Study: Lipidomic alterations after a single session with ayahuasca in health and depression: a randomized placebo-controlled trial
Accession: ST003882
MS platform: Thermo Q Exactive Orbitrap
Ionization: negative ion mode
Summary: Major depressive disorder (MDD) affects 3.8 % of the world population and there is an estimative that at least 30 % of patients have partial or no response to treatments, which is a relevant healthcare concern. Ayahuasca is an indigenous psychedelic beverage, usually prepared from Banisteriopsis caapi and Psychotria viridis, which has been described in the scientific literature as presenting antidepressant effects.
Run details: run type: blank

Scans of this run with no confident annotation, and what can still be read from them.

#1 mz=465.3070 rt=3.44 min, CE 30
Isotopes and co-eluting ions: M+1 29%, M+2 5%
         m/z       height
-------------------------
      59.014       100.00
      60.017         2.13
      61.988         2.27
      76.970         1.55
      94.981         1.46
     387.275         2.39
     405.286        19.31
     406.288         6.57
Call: Losses from the precursor: C2H4O2 to 405.286. Formula candidates: C23H45O9- (67% of fragment height). If C23H45O9-: fragment formulas: 405.286 C21H41O7-, 59.014 C2H3O2-.

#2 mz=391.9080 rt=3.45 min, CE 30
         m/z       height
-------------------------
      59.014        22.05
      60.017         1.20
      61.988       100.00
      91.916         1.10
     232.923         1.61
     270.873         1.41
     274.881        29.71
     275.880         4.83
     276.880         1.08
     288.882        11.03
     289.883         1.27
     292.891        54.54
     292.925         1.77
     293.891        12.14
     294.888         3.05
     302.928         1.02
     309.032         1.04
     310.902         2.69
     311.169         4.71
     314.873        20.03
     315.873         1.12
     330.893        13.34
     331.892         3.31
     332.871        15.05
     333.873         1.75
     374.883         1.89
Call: Likely inorganic or metal-containing ion.

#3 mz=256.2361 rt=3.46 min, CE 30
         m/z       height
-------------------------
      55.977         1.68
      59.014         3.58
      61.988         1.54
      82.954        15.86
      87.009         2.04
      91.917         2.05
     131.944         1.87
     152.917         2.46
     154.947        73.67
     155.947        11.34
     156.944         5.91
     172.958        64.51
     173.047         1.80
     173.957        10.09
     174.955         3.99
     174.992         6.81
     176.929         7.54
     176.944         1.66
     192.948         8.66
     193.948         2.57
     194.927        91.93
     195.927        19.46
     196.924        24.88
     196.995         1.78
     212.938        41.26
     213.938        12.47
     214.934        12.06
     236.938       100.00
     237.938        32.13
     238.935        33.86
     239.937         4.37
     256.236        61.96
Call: The ion is C16H31O2-. What was isolated is the M+1 isotope of that ion. The spectrum may be mixed.

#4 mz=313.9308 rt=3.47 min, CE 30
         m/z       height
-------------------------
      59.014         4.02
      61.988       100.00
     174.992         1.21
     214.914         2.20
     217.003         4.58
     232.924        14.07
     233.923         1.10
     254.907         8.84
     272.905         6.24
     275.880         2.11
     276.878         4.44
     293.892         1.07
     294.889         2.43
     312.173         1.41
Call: Likely salt cluster ion: C2H8NO8SNa3K-.

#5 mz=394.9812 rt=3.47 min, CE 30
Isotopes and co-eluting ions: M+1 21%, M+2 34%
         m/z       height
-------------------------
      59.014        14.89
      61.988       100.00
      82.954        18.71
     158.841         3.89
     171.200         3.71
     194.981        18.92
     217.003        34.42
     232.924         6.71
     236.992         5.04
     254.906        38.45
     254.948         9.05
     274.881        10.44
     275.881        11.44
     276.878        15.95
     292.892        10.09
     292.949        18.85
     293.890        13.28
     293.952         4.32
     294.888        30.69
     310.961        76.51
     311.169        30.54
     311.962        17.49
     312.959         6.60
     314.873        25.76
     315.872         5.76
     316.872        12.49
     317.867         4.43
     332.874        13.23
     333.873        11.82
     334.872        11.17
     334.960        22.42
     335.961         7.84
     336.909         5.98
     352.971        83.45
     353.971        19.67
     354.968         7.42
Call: Likely inorganic or metal-containing ion.

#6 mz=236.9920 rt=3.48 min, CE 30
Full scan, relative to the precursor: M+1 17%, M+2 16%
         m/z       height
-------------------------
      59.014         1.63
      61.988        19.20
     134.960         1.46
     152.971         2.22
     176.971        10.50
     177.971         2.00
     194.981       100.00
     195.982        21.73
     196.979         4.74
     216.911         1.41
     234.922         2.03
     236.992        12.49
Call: Likely inorganic or metal-containing ion.

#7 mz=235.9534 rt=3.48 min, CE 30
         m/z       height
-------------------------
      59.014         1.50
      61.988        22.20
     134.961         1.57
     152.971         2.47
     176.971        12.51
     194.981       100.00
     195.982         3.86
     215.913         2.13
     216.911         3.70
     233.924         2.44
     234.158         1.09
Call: Likely inorganic or metal-containing ion.

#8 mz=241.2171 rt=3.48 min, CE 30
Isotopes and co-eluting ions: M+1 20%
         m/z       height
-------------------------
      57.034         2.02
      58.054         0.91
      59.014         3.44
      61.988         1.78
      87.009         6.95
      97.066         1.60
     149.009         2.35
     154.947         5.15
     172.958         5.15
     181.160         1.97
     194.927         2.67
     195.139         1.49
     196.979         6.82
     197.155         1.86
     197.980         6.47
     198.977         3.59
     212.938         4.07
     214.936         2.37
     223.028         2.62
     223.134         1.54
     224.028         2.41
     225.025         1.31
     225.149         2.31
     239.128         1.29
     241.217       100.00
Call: Ion formula probably C15H29O2-.
